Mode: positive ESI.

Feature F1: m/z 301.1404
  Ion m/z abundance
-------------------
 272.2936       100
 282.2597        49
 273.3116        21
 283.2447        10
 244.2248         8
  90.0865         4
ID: Tentative composition C16H22NaO4+. This ion alone may not settle the call. Much of the strong signal is not assigned to this ion. Observed at 8.2 min.

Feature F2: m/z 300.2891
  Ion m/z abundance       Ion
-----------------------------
 300.2893       100 C18H38NO2+ precursor
 272.2948        36 C17H38NO+ (loss of CO)
 282.2791        14 C18H36NO+ (loss of H2O)
  90.0546         1
ID: Ion C18H38NO2+, likely [M+H]+ of C18H37NO2; structure open. (p = 0.77). Observed at 8.3 min.

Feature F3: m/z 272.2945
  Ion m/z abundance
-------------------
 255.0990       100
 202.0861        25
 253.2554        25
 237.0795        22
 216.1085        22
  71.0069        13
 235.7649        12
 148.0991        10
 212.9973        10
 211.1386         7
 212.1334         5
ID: Tentative composition C17H38NO+. A better scan would help confirm this. Observed at 7.9 min.

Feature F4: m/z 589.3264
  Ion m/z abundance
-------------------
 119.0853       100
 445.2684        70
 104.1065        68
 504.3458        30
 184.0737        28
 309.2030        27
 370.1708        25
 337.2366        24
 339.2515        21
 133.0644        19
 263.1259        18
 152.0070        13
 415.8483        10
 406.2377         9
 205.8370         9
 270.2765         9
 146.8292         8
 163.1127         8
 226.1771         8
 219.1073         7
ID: Low-mass fragments fit 119.0853 C9H11+, 104.1065 C5H14NO+. Formula: undetermined. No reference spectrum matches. Observed at 8.2 min.

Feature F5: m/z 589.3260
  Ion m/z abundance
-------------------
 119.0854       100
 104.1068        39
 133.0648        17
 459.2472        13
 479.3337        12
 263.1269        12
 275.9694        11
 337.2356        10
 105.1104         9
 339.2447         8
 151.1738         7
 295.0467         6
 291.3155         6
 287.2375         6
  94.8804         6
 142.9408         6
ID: Low-mass fragments fit 119.0854 C9H11+, 104.1068 C5H14NO+. Formula: undetermined. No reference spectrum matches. Observed at 7.5 min.

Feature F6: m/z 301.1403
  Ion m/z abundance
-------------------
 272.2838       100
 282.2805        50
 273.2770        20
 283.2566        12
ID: Tentative composition C16H22NaO4+. Much of the strong signal is not assigned to this ion. Observed at 8.8 min.

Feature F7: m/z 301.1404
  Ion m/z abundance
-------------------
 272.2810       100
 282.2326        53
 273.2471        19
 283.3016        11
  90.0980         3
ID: Tentative composition C16H22NaO4+. Much of the strong signal is not assigned to this ion. Observed at 8.3 min.

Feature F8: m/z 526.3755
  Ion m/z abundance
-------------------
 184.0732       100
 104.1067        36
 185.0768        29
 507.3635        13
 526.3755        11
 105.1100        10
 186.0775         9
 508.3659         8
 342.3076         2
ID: The ion is C26H55NO7P+. Class: Glycerophospholipids. The selected precursor is its M+2 isotope peak. (p = 0.94). Observed at 8.9 min.

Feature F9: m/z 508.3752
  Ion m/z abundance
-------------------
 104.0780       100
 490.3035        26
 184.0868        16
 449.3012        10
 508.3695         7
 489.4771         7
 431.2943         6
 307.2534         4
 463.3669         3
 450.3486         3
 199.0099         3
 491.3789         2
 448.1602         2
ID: Tentative composition C26H55NO6P+. A better scan would help confirm this. Much of the strong signal is not assigned to this ion. Observed at 8.3 min.

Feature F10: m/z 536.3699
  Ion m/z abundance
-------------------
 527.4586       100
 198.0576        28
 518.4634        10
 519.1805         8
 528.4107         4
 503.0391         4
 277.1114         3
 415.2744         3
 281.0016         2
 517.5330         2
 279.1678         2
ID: Tentative composition C27H55NO7P+. Much of the strong signal is not assigned to this ion. Observed at 8.8 min.

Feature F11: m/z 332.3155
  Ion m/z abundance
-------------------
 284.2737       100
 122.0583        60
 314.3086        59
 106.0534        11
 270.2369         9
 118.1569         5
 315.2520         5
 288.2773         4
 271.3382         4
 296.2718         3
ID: Tentative composition C19H42NO3+. A better scan would help confirm this. Observed at 7.7 min.

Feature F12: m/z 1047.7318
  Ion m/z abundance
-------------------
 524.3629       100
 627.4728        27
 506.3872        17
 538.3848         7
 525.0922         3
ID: The ion is C52H109N2O14P2+. Much of the strong signal is not assigned to this ion. Observed at 9.0 min.

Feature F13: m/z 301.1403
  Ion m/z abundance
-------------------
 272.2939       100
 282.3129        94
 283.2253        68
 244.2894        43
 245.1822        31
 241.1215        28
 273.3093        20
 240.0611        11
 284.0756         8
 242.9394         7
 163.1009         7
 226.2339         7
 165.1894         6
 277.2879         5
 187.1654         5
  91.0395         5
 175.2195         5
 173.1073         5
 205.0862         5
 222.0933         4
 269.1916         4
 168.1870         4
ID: The ion is C16H22NaO4+. This ion alone may not settle the call. Observed at 8.0 min.

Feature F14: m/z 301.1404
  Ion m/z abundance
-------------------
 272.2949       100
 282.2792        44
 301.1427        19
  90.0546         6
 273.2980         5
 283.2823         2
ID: The ion is C16H22NaO4+. This ion alone may not settle the call. Observed at 8.6 min.

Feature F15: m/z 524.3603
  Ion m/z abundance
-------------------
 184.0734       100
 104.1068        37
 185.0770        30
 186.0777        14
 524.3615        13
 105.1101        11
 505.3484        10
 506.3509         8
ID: The ion is C26H53NO7P+. The selected precursor is its M+2 isotope peak. (p = 0.95). Observed at 7.6 min.

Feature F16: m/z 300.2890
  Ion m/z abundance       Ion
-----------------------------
 300.2892       100 C18H38NO2+ precursor
 272.2947        62 C17H38NO+ (loss of CO)
 282.2790        27 C18H36NO+ (loss of H2O)
  90.0546         2
ID: Ion C18H38NO2+, likely [M+H]+ of C18H37NO2; structure open. (p = 0.77). Observed at 8.6 min.

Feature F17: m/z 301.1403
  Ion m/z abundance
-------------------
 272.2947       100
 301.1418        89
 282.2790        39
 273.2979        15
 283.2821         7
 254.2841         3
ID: The ion is C16H22NaO4+. This ion alone may not settle the call. Observed at 8.8 min.

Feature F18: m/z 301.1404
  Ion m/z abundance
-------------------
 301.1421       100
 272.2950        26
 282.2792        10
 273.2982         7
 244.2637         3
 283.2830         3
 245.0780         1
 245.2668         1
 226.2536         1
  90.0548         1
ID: The ion is C16H22NaO4+. This ion alone may not settle the call. Observed at 8.1 min.

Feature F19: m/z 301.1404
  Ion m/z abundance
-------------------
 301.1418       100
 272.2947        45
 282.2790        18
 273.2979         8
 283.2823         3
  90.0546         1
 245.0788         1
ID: The ion is C16H22NaO4+. This ion alone may not settle the call. Observed at 8.3 min.

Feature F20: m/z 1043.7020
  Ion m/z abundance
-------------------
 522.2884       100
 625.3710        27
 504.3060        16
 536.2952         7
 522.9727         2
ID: The ion is C52H105N2O14P2+. A better scan would help confirm this. Much of the strong signal is not assigned to this ion. Observed at 7.7 min.

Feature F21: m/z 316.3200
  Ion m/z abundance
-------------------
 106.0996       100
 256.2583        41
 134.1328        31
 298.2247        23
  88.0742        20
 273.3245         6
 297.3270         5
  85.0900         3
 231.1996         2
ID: Tentative composition C19H42NO2+. Observed at 8.8 min.

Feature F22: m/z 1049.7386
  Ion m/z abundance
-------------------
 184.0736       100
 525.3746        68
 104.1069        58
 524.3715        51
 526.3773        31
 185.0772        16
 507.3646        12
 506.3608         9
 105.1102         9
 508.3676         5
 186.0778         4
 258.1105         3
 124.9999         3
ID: The ion is C52H109N2O14P2+. The selected precursor is its M+2 isotope peak. (p = 0.92). Observed at 9.0 min.

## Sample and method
Organism or sample type: Homo sapiens
Sample: extract: modified Folch chloroform/methanol; material: plasma; method: LC-MS positive mode, Orbitrap Velos, CSH column
Data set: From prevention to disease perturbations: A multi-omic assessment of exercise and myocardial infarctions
